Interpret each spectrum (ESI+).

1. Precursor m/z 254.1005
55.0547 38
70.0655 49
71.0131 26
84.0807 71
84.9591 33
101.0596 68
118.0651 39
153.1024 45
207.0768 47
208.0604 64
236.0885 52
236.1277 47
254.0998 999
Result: Ion formula probably C10H17NNaO5+. This ion alone may not settle the call. Eluted at 27 s.
Peak formulas, by exact mass: 254.0998: C10H17NNaO5+ (precursor) | 236.0885: C10H15NNaO4+ (loss of H2O) | 118.0651: C8H8N+ (loss of C2H9NaO5) | 101.0596: C5H9O2+ (loss of C5H8NNaO3) | 84.0807: C5H10N+ (loss of C5H7NaO5) | 71.0131: C3H3O2+ (loss of C7H14NNaO3) | 70.0655: C4H8N+ (loss of C6H9NaO5) | 55.0547: C4H7+ (loss of C6H10NNaO5)

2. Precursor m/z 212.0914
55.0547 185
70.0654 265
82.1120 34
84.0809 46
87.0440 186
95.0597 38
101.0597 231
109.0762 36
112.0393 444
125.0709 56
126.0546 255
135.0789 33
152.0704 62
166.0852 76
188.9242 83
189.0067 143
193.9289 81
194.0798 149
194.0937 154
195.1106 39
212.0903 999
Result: Likely formula C10H13NO4 ([M+H]+, ion C10H14NO4+). Eluted at 27 s.
Peak formulas, by exact mass: 212.0903: C10H14NO4+ (precursor) | 166.0852: C9H12NO2+ (loss of CH2O2) | 152.0704: C8H10NO2+ (loss of C2H4O2) | 126.0546: C6H8NO2+ (loss of C4H6O2) | 112.0393: C5H6NO2+ (loss of C5H8O2) | 101.0597: C5H9O2+ (loss of C5H5NO2) | 87.0440: C4H7O2+ (loss of C6H7NO2) | 84.0809: C5H10N+ (loss of C5H4O4) | 70.0654: C4H8N+ (loss of C6H6O4) | 55.0547: C4H7+ (loss of C6H7NO4)

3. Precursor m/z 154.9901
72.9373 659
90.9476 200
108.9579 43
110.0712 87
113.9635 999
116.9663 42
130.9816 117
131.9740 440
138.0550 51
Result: Likely inorganic or metal-containing ion. Eluted at 27 s.

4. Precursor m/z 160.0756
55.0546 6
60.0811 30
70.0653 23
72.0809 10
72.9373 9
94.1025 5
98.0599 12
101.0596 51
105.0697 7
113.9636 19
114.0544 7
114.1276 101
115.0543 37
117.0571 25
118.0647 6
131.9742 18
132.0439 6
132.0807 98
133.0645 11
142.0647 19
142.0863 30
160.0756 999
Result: Likely formula C10H9NO ([M+H]+, ion C10H10NO+). Eluted at 27 s.

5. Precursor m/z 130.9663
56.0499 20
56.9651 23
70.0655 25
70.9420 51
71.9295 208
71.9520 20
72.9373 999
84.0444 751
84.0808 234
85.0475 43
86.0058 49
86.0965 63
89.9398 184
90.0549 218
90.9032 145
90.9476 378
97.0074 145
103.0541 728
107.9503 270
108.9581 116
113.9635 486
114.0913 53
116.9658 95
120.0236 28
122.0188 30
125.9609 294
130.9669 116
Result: Likely iron adduct ion: FeC2H5NO2+. Eluted at 29 s.

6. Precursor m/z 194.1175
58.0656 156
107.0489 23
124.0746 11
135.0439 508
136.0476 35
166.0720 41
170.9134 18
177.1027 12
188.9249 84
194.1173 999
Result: Tentatively (4-carboxyphenyl)methyl-trimethylazanium, C[N+](C)(C)Cc1ccc(C(=O)O)cc1 (C11H16NO2, [M]+). Eluted at 29 s.
Candidates for C11H16NO2 [M]+, with the chance of each: (4-carboxyphenyl)methyl-trimethylazanium, C[N+](C)(C)Cc1ccc(C(=O)O)cc1: 56% | (3-carboxyphenyl)methyl-trimethylazanium, C[N+](C)(C)Cc1cccc(C(=O)O)c1: 6% | none of these: 38%
Peak formulas, by exact mass: 194.1173: C11H16NO2+ (precursor) | 135.0439: C8H7O2+ (loss of C3H9N) | 107.0489: C7H7O+ (loss of C4H9NO) | 58.0656: C3H8N+ (loss of C8H8O2)

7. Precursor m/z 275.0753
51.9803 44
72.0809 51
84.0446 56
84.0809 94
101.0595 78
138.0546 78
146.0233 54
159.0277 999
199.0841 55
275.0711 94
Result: [M+Na]+ of C10H12N4O4; a weak lead is Deoxyinosine, O=c1[nH]cnc2c1ncn2C1CC(O)C(CO)O1 or something close to it. Class: Purine nucleosides. Eluted at 30 s.
Candidates for C10H12N4O4 [M+Na]+, with the chance of each: Deoxyinosine, O=c1[nH]cnc2c1ncn2C1CC(O)C(CO)O1: 48% | none of these: 52%
Peak formulas, by exact mass: 159.0277: C5H4N4NaO+ (loss of C5H8O3) | 138.0546: C7H8NO2+ (loss of C3H4N3NaO2) | 101.0595: C5H9O2+ (loss of C5H3N4NaO2) | 84.0809: C5H10N+ (loss of C5H2N3NaO4) | 84.0446: C4H6NO+ (loss of C6H6N3NaO3) | 72.0809: C4H10N+

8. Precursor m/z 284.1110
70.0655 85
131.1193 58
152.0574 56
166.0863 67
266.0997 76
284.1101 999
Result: Likely formula C11H19NO6 ([M+Na]+, ion C11H19NNaO6+). This scan alone may not settle the call. Eluted at 30 s.
Peak formulas, by exact mass: 284.1101: C11H19NNaO6+ (precursor) | 266.0997: C11H17NNaO5+ (loss of H2O) | 166.0863: C9H12NO2+ (loss of C2H7NaO4) | 70.0655: C4H8N+

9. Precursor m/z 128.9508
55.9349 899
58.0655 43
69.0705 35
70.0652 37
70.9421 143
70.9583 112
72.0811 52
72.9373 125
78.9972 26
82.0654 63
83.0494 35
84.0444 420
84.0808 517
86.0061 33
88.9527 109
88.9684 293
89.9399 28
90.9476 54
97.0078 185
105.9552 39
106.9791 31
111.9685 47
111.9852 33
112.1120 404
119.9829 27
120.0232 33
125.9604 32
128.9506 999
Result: No confident match or formula. Eluted at 30 s.

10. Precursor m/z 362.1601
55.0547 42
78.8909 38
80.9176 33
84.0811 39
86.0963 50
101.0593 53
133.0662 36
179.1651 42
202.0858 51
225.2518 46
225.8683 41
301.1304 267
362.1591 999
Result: Ranked ion formulas (unconfirmed): C19H24NO6+ (score 0.54, explains 57%). Assuming C19H24NO6+: main product ions: 202.0858 C12H12NO2+, 101.0593 C5H9O2+, 55.0547 C4H7+. Eluted at 30 s.

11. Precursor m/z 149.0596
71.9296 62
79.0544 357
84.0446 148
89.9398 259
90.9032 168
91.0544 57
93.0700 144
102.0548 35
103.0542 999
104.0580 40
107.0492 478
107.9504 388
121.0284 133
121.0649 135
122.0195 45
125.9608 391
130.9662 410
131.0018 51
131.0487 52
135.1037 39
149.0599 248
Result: Likely formula C9H8O2 ([M+H]+, ion C9H9O2+). Eluted at 31 s.
Peak formulas, by exact mass: 149.0599: C9H9O2+ (precursor) | 131.0487: C9H7O+ (loss of H2O) | 121.0649: C8H9O+ (loss of CO) | 121.0284: C7H5O2+ (loss of C2H4) | 107.0492: C7H7O+ (loss of C2H2O) | 103.0542: C8H7+ (loss of CH2O2) | 93.0700: C7H9+ (loss of C2O2) | 91.0544: C7H7+ (loss of C2H2O2) | 79.0544: C6H7+ (loss of C3H2O2)

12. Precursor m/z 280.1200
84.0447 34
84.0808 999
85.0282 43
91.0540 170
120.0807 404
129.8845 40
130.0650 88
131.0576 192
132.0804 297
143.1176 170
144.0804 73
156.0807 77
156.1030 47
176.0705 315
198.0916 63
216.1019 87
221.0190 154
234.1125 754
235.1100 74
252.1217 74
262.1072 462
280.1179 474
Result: Ion formula probably C14H18NO5+. Eluted at 31 s.
Peak formulas, by exact mass: 280.1179: C14H18NO5+ (precursor) | 262.1072: C14H16NO4+ (loss of H2O) | 234.1125: C13H16NO3+ (loss of CH2O2) | 216.1019: C13H14NO2+ (loss of CH2O2 + H2O) | 198.0916: C13H12NO+ (loss of CH6O4) | 176.0705: C10H10NO2+ (loss of C4H8O3) | 156.0807: C11H10N+ (loss of C3H8O5) | 144.0804: C10H10N+ (loss of C4H8O5) | 132.0804: C9H10N+ (loss of C5H8O5) | 130.0650: C9H8N+ (loss of C5H10O5) | 120.0807: C8H10N+ (loss of C6H8O5) | 91.0540: C7H7+ (loss of C7H11NO5) | 85.0282: C4H5O2+ (loss of C10H13NO3) | 84.0808: C5H10N+ (loss of C9H8O5)

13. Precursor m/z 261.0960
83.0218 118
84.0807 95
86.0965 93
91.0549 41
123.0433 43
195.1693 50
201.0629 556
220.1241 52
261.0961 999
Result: Fragments with one fitting formula: 86.0965 C5H12N+, 84.0807 C5H10N+. Eluted at 31 s.

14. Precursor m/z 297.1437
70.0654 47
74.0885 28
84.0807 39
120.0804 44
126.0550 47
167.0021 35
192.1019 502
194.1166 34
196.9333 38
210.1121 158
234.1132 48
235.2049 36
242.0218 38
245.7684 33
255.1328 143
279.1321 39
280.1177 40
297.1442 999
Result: Likely formula C14H20N2O5 ([M+H]+, ion C14H21N2O5+). Class: Carboxylic acids and derivatives. This scan alone may not settle the call. Eluted at 31 s.
Candidates for C14H20N2O5 [M+H]+, with the chance of each: CC(=O)NC(CCCCn1cc(O)c(=O)cc1C)C(=O)O (in silico): 7% | CC(=O)NC(CCCCn1ccc(=O)c(O)c1C)C(=O)O (in silico): 5% | CC(=O)NC(CCCCNCC(=O)c1ccco1)C(=O)O (in silico): 4% | none of these: 84%
Peak formulas, by exact mass: 297.1442: C14H21N2O5+ (precursor) | 280.1177: C14H18NO5+ (loss of NH3) | 255.1328: C12H19N2O4+ (loss of C2H2O) | 234.1132: C13H16NO3+ (loss of CH5NO2) | 210.1121: C11H16NO3+ (loss of C3H5NO2) | 194.1166: C11H16NO2+ (loss of C3H5NO3) | 192.1019: C11H14NO2+ (loss of C3H7NO3) | 126.0550: C6H8NO2+ (loss of C8H13NO3) | 120.0804: C8H10N+ (loss of C6H11NO5) | 84.0807: C5H10N+ | 70.0654: C4H8N+

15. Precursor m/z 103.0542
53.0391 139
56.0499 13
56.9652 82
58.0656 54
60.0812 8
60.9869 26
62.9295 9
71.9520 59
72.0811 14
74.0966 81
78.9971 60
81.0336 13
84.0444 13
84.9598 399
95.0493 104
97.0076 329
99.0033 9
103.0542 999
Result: The ion is C8H7+. This scan alone may not settle the call. Eluted at 32 s.

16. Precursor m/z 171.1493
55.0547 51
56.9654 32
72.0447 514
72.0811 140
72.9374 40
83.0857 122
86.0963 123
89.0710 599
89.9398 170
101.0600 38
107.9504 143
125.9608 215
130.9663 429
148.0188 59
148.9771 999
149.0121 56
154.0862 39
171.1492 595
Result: Ion formula probably C9H19N2O+. Eluted at 32 s.

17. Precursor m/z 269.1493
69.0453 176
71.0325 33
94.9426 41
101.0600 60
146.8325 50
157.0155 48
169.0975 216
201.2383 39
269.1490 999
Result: Ion formula probably C13H21N2O4+. This ion alone may not settle the call. Eluted at 35 s.
Peak formulas, by exact mass: 269.1490: C13H21N2O4+ (precursor) | 169.0975: C8H13N2O2+ (loss of C5H8O2) | 101.0600: C5H9O2+ (loss of C8H12N2O2) | 69.0453: C3H5N2+

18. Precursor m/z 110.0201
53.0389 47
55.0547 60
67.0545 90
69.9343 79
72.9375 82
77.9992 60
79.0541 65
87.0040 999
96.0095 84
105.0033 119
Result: Likely magnesium adduct ion: MgC2H4N3O+. This scan alone may not settle the call. Eluted at 36 s.

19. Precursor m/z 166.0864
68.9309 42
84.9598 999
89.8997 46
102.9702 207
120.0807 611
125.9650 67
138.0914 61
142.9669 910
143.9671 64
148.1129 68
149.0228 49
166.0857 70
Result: The ion is C9H12NO2+. Some main peaks are unassigned, so the spectrum may be mixed. Eluted at 39 s.

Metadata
Species: Rattus norvegicus
Mass spectrometer: Q Exactive
Method: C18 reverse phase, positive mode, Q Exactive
Material: cecum
Setting: site MI
Extract: 50% MeOH
Project: CMI - SEED - Cecum Metabolomics
